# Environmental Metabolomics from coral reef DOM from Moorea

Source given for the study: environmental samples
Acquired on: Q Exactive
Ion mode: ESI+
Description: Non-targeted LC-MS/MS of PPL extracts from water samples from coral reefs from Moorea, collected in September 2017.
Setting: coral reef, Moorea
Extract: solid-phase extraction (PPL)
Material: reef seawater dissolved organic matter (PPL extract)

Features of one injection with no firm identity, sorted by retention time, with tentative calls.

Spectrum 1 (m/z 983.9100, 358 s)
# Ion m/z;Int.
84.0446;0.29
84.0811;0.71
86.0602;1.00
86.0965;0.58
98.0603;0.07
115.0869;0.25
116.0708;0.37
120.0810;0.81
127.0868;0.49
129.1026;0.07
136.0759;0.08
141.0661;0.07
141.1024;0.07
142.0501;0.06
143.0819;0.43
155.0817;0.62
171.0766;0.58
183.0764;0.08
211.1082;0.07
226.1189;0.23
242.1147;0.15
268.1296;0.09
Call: Small ions: 171.0766 C7H11N2O3+, 155.0817 C7H11N2O2+, 143.0819 C6H11N2O2+, 142.0501 C6H8NO3+, 141.1024 C7H13N2O+, 141.0661 C6H9N2O2+, 136.0759 C8H10NO+, 129.1026 C6H13N2O+, 127.0868 C6H11N2O+, 120.0810 C8H10N+, 116.0708 C5H10NO2+, 115.0869 C5H11N2O+, 98.0603 C5H8NO+, 86.0965 C5H12N+, 86.0602 C4H8NO+, 84.0811 C5H10N+, 84.0446 C4H6NO+. Commonly read as 120.0810 (phenylalanine immonium), 86.0965 (leucine or isoleucine immonium), 84.0811 (lysine or pipecolate immonium), though other structures fit.

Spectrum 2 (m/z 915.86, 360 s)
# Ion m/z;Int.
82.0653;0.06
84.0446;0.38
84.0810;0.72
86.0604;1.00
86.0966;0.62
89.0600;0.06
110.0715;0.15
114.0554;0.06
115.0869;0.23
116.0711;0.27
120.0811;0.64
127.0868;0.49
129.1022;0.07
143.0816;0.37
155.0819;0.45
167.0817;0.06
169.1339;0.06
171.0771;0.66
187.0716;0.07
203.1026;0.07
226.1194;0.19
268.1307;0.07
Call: Small ions: 171.0771 C7H11N2O3+, 169.1339 C9H17N2O+, 167.0817 C8H11N2O2+, 155.0819 C7H11N2O2+, 143.0816 C6H11N2O2+, 129.1022 C6H13N2O+, 127.0868 C6H11N2O+, 120.0811 C8H10N+, 116.0711 C5H10NO2+, 115.0869 C5H11N2O+, 114.0554 C5H8NO2+, 110.0715 C5H8N3+, 89.0600 C4H9O2+, 86.0966 C5H12N+, 86.0604 C4H8NO+, 84.0810 C5H10N+, 84.0446 C4H6NO+, 82.0653 C5H8N+. Commonly read as 120.0811 (phenylalanine immonium), 86.0966 (leucine or isoleucine immonium), 84.0810 (lysine or pipecolate immonium), though other structures fit.

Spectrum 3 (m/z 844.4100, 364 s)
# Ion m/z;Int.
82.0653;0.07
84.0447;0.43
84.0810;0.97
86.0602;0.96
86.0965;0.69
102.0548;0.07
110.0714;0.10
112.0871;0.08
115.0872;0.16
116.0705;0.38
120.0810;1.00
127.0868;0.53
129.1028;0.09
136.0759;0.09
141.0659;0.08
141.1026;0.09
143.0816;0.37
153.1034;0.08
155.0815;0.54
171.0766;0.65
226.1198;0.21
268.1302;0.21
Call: Small ions: 171.0766 C7H11N2O3+, 155.0815 C7H11N2O2+, 143.0816 C6H11N2O2+, 141.1026 C7H13N2O+, 141.0659 C6H9N2O2+, 136.0759 C8H10NO+, 129.1028 C6H13N2O+, 127.0868 C6H11N2O+, 120.0810 C8H10N+, 116.0705 C5H10NO2+, 115.0872 C5H11N2O+, 112.0871 C5H10N3+, 110.0714 C5H8N3+, 102.0548 C4H8NO2+, 86.0965 C5H12N+, 86.0602 C4H8NO+, 84.0810 C5H10N+, 84.0447 C4H6NO+, 82.0653 C5H8N+. Commonly read as 120.0810 (phenylalanine immonium), 86.0965 (leucine or isoleucine immonium), 84.0810 (lysine or pipecolate immonium), though other structures fit.

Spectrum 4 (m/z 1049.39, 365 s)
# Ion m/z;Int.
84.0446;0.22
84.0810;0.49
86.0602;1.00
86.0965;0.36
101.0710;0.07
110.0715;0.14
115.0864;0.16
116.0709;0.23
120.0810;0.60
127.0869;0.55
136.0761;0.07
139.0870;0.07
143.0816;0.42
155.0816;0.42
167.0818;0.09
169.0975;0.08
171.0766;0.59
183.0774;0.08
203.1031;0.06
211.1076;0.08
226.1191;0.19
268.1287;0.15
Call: Small ions: 171.0766 C7H11N2O3+, 169.0975 C8H13N2O2+, 167.0818 C8H11N2O2+, 155.0816 C7H11N2O2+, 143.0816 C6H11N2O2+, 139.0870 C7H11N2O+, 136.0761 C8H10NO+, 127.0869 C6H11N2O+, 120.0810 C8H10N+, 116.0709 C5H10NO2+, 115.0864 C5H11N2O+, 110.0715 C5H8N3+, 101.0710 C4H9N2O+, 86.0965 C5H12N+, 86.0602 C4H8NO+, 84.0810 C5H10N+, 84.0446 C4H6NO+. Commonly read as 120.0810 (phenylalanine immonium), 86.0965 (leucine or isoleucine immonium), 84.0810 (lysine or pipecolate immonium), though other structures fit.

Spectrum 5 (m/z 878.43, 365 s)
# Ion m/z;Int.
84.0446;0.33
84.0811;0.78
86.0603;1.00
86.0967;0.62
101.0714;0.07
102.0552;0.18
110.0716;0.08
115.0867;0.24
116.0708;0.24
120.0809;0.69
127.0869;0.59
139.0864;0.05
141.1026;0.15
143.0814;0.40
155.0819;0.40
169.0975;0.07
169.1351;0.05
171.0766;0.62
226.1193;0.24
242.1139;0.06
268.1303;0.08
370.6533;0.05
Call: Small ions: 171.0766 C7H11N2O3+, 169.0975 C8H13N2O2+, 155.0819 C7H11N2O2+, 143.0814 C6H11N2O2+, 141.1026 C7H13N2O+, 127.0869 C6H11N2O+, 120.0809 C8H10N+, 116.0708 C5H10NO2+, 115.0867 C5H11N2O+, 110.0716 C5H8N3+, 102.0552 C4H8NO2+, 101.0714 C4H9N2O+, 86.0967 C5H12N+, 86.0603 C4H8NO+, 84.0811 C5H10N+, 84.0446 C4H6NO+. Commonly read as 120.0809 (phenylalanine immonium), 86.0967 (leucine or isoleucine immonium), 84.0811 (lysine or pipecolate immonium), though other structures fit.

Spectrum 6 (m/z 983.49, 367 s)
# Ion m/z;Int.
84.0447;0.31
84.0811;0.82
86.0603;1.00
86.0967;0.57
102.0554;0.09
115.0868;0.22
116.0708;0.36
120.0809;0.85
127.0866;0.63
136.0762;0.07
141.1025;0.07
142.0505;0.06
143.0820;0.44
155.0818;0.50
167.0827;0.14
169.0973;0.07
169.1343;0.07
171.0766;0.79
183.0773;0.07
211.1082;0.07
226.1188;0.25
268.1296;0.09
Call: Small ions: 171.0766 C7H11N2O3+, 169.1343 C9H17N2O+, 169.0973 C8H13N2O2+, 155.0818 C7H11N2O2+, 143.0820 C6H11N2O2+, 142.0505 C6H8NO3+, 141.1025 C7H13N2O+, 136.0762 C8H10NO+, 127.0866 C6H11N2O+, 120.0809 C8H10N+, 116.0708 C5H10NO2+, 115.0868 C5H11N2O+, 102.0554 C4H8NO2+, 86.0967 C5H12N+, 86.0603 C4H8NO+, 84.0811 C5H10N+, 84.0447 C4H6NO+. Commonly read as 120.0809 (phenylalanine immonium), 86.0967 (leucine or isoleucine immonium), 84.0811 (lysine or pipecolate immonium), though other structures fit.

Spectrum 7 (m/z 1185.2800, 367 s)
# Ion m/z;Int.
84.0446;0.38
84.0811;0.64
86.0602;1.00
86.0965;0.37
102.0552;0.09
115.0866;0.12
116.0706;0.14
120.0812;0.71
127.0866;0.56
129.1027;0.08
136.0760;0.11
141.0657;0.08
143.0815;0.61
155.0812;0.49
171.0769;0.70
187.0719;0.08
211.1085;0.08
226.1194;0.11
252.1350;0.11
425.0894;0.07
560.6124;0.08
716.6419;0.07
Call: Small ions: 171.0769 C7H11N2O3+, 143.0815 C6H11N2O2+, 141.0657 C6H9N2O2+, 136.0760 C8H10NO+, 129.1027 C6H13N2O+, 127.0866 C6H11N2O+, 120.0812 C8H10N+, 116.0706 C5H10NO2+, 115.0866 C5H11N2O+, 102.0552 C4H8NO2+, 86.0965 C5H12N+, 86.0602 C4H8NO+, 84.0811 C5H10N+, 84.0446 C4H6NO+. Commonly read as 120.0812 (phenylalanine immonium), 86.0965 (leucine or isoleucine immonium), 84.0811 (lysine or pipecolate immonium), though other structures fit.

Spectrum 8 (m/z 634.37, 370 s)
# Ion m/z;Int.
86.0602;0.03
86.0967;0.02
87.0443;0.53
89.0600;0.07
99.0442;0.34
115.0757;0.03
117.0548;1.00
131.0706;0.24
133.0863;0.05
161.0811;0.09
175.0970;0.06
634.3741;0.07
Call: Small ions: 161.0811 C7H13O4+, 133.0863 C6H13O3+, 131.0706 C6H11O3+, 117.0548 C5H9O3+, 99.0442 C5H7O2+, 89.0600 C4H9O2+, 87.0443 C4H7O2+.

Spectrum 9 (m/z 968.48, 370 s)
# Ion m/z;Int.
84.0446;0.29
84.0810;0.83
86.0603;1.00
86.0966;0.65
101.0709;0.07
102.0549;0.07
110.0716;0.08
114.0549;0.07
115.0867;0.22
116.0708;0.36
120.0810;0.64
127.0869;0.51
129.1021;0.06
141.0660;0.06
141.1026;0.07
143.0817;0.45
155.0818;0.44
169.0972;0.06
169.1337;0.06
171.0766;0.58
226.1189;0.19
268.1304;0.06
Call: Small ions: 171.0766 C7H11N2O3+, 169.1337 C9H17N2O+, 169.0972 C8H13N2O2+, 155.0818 C7H11N2O2+, 143.0817 C6H11N2O2+, 141.1026 C7H13N2O+, 141.0660 C6H9N2O2+, 129.1021 C6H13N2O+, 127.0869 C6H11N2O+, 120.0810 C8H10N+, 116.0708 C5H10NO2+, 115.0867 C5H11N2O+, 114.0549 C5H8NO2+, 110.0716 C5H8N3+, 102.0549 C4H8NO2+, 101.0709 C4H9N2O+, 86.0966 C5H12N+, 86.0603 C4H8NO+, 84.0810 C5H10N+, 84.0446 C4H6NO+. Commonly read as 120.0810 (phenylalanine immonium), 86.0966 (leucine or isoleucine immonium), 84.0810 (lysine or pipecolate immonium), though other structures fit.

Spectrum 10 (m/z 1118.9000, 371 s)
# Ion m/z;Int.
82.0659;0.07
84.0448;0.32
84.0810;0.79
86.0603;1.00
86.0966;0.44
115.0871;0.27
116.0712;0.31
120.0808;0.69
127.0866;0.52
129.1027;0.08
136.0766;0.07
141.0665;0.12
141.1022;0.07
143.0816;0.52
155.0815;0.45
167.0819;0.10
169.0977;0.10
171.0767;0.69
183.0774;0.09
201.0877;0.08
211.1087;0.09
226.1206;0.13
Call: Small ions: 171.0767 C7H11N2O3+, 169.0977 C8H13N2O2+, 167.0819 C8H11N2O2+, 155.0815 C7H11N2O2+, 143.0816 C6H11N2O2+, 141.1022 C7H13N2O+, 141.0665 C6H9N2O2+, 129.1027 C6H13N2O+, 127.0866 C6H11N2O+, 120.0808 C8H10N+, 116.0712 C5H10NO2+, 115.0871 C5H11N2O+, 86.0966 C5H12N+, 86.0603 C4H8NO+, 84.0810 C5H10N+, 84.0448 C4H6NO+. Commonly read as 120.0808 (phenylalanine immonium), 86.0966 (leucine or isoleucine immonium), 84.0810 (lysine or pipecolate immonium), though other structures fit.

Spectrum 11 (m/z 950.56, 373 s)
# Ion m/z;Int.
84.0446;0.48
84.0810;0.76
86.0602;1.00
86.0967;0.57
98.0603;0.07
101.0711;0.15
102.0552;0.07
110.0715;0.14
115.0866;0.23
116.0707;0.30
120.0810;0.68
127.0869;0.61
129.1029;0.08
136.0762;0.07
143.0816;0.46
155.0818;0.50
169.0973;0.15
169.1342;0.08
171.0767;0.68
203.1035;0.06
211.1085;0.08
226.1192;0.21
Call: Small ions: 171.0767 C7H11N2O3+, 169.1342 C9H17N2O+, 169.0973 C8H13N2O2+, 155.0818 C7H11N2O2+, 143.0816 C6H11N2O2+, 136.0762 C8H10NO+, 129.1029 C6H13N2O+, 127.0869 C6H11N2O+, 120.0810 C8H10N+, 116.0707 C5H10NO2+, 115.0866 C5H11N2O+, 110.0715 C5H8N3+, 102.0552 C4H8NO2+, 101.0711 C4H9N2O+, 98.0603 C5H8NO+, 86.0967 C5H12N+, 86.0602 C4H8NO+, 84.0810 C5H10N+, 84.0446 C4H6NO+. Commonly read as 120.0810 (phenylalanine immonium), 86.0967 (leucine or isoleucine immonium), 84.0810 (lysine or pipecolate immonium), though other structures fit.

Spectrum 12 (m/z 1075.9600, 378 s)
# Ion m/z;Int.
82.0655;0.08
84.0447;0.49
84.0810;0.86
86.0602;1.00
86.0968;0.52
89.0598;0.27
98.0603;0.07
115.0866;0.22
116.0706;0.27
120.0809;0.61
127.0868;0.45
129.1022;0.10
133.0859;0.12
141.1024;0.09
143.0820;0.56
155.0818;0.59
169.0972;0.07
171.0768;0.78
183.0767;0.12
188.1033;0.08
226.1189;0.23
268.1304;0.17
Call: Small ions: 171.0768 C7H11N2O3+, 169.0972 C8H13N2O2+, 155.0818 C7H11N2O2+, 143.0820 C6H11N2O2+, 141.1024 C7H13N2O+, 133.0859 C6H13O3+, 129.1022 C6H13N2O+, 127.0868 C6H11N2O+, 120.0809 C8H10N+, 116.0706 C5H10NO2+, 115.0866 C5H11N2O+, 98.0603 C5H8NO+, 89.0598 C4H9O2+, 86.0968 C5H12N+, 86.0602 C4H8NO+, 84.0810 C5H10N+, 84.0447 C4H6NO+, 82.0655 C5H8N+. Commonly read as 120.0809 (phenylalanine immonium), 89.0598 (polyethylene glycol unit), 86.0968 (leucine or isoleucine immonium), though other structures fit.

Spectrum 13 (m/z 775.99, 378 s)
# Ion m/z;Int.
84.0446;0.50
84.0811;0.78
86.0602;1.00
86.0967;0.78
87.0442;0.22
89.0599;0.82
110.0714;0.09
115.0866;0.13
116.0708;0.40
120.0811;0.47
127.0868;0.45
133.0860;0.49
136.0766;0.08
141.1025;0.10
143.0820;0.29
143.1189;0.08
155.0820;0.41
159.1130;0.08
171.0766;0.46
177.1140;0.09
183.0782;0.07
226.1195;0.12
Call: Small ions: 171.0766 C7H11N2O3+, 159.1130 C7H15N2O2+, 155.0820 C7H11N2O2+, 143.0820 C6H11N2O2+, 141.1025 C7H13N2O+, 133.0860 C6H13O3+, 127.0868 C6H11N2O+, 120.0811 C8H10N+, 116.0708 C5H10NO2+, 115.0866 C5H11N2O+, 110.0714 C5H8N3+, 89.0599 C4H9O2+, 87.0442 C4H7O2+, 86.0967 C5H12N+, 86.0602 C4H8NO+, 84.0811 C5H10N+, 84.0446 C4H6NO+. Commonly read as 133.0860 (polyethylene glycol unit), 120.0811 (phenylalanine immonium), 89.0599 (polyethylene glycol unit), though other structures fit.

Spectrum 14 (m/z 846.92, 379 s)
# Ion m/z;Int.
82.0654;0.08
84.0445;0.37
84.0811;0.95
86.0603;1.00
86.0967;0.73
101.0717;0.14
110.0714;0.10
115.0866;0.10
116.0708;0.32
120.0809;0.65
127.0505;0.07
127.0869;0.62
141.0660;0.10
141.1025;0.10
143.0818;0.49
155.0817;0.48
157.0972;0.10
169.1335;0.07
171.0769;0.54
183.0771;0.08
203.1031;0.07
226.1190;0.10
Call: Small ions: 171.0769 C7H11N2O3+, 169.1335 C9H17N2O+, 157.0972 C7H13N2O2+, 155.0817 C7H11N2O2+, 143.0818 C6H11N2O2+, 141.1025 C7H13N2O+, 141.0660 C6H9N2O2+, 127.0869 C6H11N2O+, 127.0505 C5H7N2O2+, 120.0809 C8H10N+, 116.0708 C5H10NO2+, 115.0866 C5H11N2O+, 110.0714 C5H8N3+, 101.0717 C4H9N2O+, 86.0967 C5H12N+, 86.0603 C4H8NO+, 84.0811 C5H10N+, 84.0445 C4H6NO+, 82.0654 C5H8N+. Commonly read as 120.0809 (phenylalanine immonium), 86.0967 (leucine or isoleucine immonium), 84.0811 (lysine or pipecolate immonium), though other structures fit.

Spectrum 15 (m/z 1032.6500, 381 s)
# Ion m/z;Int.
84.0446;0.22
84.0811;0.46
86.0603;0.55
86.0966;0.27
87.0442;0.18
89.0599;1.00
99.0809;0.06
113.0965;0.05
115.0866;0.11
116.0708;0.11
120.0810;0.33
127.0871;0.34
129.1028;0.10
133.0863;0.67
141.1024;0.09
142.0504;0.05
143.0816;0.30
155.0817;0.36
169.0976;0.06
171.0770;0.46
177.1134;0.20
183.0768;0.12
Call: Small ions: 171.0770 C7H11N2O3+, 169.0976 C8H13N2O2+, 155.0817 C7H11N2O2+, 143.0816 C6H11N2O2+, 142.0504 C6H8NO3+, 141.1024 C7H13N2O+, 133.0863 C6H13O3+, 129.1028 C6H13N2O+, 127.0871 C6H11N2O+, 120.0810 C8H10N+, 116.0708 C5H10NO2+, 115.0866 C5H11N2O+, 99.0809 C6H11O+, 89.0599 C4H9O2+, 87.0442 C4H7O2+, 86.0966 C5H12N+, 86.0603 C4H8NO+, 84.0811 C5H10N+, 84.0446 C4H6NO+. Commonly read as 133.0863 (polyethylene glycol unit), 120.0810 (phenylalanine immonium), 89.0599 (polyethylene glycol unit), though other structures fit.

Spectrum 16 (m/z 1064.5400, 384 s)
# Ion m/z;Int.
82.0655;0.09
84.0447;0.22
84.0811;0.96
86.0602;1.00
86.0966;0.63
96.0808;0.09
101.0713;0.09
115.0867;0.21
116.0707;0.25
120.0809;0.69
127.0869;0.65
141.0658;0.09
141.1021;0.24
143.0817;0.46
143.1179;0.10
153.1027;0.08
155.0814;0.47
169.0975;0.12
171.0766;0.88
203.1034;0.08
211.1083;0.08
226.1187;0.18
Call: Small ions: 171.0766 C7H11N2O3+, 169.0975 C8H13N2O2+, 155.0814 C7H11N2O2+, 153.1027 C8H13N2O+, 143.1179 C7H15N2O+, 143.0817 C6H11N2O2+, 141.1021 C7H13N2O+, 141.0658 C6H9N2O2+, 127.0869 C6H11N2O+, 120.0809 C8H10N+, 116.0707 C5H10NO2+, 115.0867 C5H11N2O+, 101.0713 C4H9N2O+, 96.0808 C6H10N+, 86.0966 C5H12N+, 86.0602 C4H8NO+, 84.0811 C5H10N+, 84.0447 C4H6NO+, 82.0655 C5H8N+. Commonly read as 120.0809 (phenylalanine immonium), 86.0966 (leucine or isoleucine immonium), 84.0811 (lysine or pipecolate immonium), though other structures fit.

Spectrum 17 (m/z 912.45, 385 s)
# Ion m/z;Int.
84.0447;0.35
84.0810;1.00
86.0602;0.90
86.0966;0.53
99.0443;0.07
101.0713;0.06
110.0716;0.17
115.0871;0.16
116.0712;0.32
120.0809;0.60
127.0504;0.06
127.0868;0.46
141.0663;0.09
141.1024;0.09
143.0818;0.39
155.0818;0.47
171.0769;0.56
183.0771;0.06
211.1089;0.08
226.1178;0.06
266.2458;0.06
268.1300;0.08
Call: Small ions: 171.0769 C7H11N2O3+, 155.0818 C7H11N2O2+, 143.0818 C6H11N2O2+, 141.1024 C7H13N2O+, 141.0663 C6H9N2O2+, 127.0868 C6H11N2O+, 127.0504 C5H7N2O2+, 120.0809 C8H10N+, 116.0712 C5H10NO2+, 115.0871 C5H11N2O+, 110.0716 C5H8N3+, 101.0713 C4H9N2O+, 99.0443 C5H7O2+, 86.0966 C5H12N+, 86.0602 C4H8NO+, 84.0810 C5H10N+, 84.0447 C4H6NO+. Commonly read as 120.0809 (phenylalanine immonium), 110.0716 (histidine immonium), 86.0966 (leucine or isoleucine immonium), though other structures fit.

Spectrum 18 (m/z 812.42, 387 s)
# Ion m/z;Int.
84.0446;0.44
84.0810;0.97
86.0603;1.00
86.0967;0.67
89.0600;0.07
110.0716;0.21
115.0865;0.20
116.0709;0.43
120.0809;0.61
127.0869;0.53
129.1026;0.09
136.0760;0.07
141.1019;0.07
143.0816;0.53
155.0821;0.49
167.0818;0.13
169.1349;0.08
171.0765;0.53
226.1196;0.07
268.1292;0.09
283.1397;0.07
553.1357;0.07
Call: Small ions: 171.0765 C7H11N2O3+, 167.0818 C8H11N2O2+, 155.0821 C7H11N2O2+, 143.0816 C6H11N2O2+, 136.0760 C8H10NO+, 129.1026 C6H13N2O+, 127.0869 C6H11N2O+, 120.0809 C8H10N+, 116.0709 C5H10NO2+, 115.0865 C5H11N2O+, 110.0716 C5H8N3+, 89.0600 C4H9O2+, 86.0967 C5H12N+, 86.0603 C4H8NO+, 84.0810 C5H10N+, 84.0446 C4H6NO+. Commonly read as 120.0809 (phenylalanine immonium), 110.0716 (histidine immonium), 86.0967 (leucine or isoleucine immonium), though other structures fit.

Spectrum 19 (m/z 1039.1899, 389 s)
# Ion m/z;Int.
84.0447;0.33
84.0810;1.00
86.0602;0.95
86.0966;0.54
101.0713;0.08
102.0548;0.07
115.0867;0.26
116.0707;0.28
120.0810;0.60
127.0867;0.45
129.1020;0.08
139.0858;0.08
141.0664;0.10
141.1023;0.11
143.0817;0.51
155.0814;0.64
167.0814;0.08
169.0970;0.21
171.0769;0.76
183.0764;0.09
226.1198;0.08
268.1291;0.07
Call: Small ions: 171.0769 C7H11N2O3+, 155.0814 C7H11N2O2+, 143.0817 C6H11N2O2+, 141.1023 C7H13N2O+, 141.0664 C6H9N2O2+, 127.0867 C6H11N2O+, 120.0810 C8H10N+, 116.0707 C5H10NO2+, 115.0867 C5H11N2O+, 102.0548 C4H8NO2+, 101.0713 C4H9N2O+, 86.0966 C5H12N+, 86.0602 C4H8NO+, 84.0810 C5H10N+, 84.0447 C4H6NO+. Commonly read as 120.0810 (phenylalanine immonium), 86.0966 (leucine or isoleucine immonium), 84.0810 (lysine or pipecolate immonium), though other structures fit.

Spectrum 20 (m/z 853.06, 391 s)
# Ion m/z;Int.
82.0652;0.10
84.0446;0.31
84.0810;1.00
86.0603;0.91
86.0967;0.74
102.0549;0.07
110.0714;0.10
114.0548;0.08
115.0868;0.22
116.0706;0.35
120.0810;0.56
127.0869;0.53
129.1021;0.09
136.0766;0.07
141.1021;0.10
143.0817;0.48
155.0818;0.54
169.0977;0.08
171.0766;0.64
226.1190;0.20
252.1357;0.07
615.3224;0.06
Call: Small ions: 171.0766 C7H11N2O3+, 169.0977 C8H13N2O2+, 155.0818 C7H11N2O2+, 143.0817 C6H11N2O2+, 129.1021 C6H13N2O+, 127.0869 C6H11N2O+, 120.0810 C8H10N+, 116.0706 C5H10NO2+, 115.0868 C5H11N2O+, 114.0548 C5H8NO2+, 110.0714 C5H8N3+, 102.0549 C4H8NO2+, 86.0967 C5H12N+, 86.0603 C4H8NO+, 84.0810 C5H10N+, 84.0446 C4H6NO+, 82.0652 C5H8N+. Commonly read as 120.0810 (phenylalanine immonium), 86.0967 (leucine or isoleucine immonium), 84.0810 (lysine or pipecolate immonium), though other structures fit.

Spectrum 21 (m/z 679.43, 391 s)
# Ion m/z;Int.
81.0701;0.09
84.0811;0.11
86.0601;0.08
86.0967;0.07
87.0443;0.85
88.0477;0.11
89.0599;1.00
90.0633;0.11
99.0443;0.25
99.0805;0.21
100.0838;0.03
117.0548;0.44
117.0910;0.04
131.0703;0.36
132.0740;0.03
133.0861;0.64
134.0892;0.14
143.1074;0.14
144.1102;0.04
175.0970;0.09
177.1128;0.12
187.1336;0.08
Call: C30H64NO15+; most likely C30H60O15 as [M+NH4]+. No structure assigned. The selected precursor is its M+1 isotope peak. Confidence 0.80.

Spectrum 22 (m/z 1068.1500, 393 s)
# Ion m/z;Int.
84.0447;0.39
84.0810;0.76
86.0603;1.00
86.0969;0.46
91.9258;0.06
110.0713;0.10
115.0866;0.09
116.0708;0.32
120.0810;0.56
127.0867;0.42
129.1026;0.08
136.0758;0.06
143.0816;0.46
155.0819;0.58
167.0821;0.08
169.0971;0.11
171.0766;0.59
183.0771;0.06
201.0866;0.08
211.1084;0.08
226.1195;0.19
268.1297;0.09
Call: Small ions: 171.0766 C7H11N2O3+, 169.0971 C8H13N2O2+, 167.0821 C8H11N2O2+, 155.0819 C7H11N2O2+, 143.0816 C6H11N2O2+, 136.0758 C8H10NO+, 129.1026 C6H13N2O+, 127.0867 C6H11N2O+, 120.0810 C8H10N+, 116.0708 C5H10NO2+, 115.0866 C5H11N2O+, 110.0713 C5H8N3+, 86.0969 C5H12N+, 86.0603 C4H8NO+, 84.0810 C5H10N+, 84.0447 C4H6NO+. Commonly read as 120.0810 (phenylalanine immonium), 86.0969 (leucine or isoleucine immonium), 84.0810 (lysine or pipecolate immonium), though other structures fit.
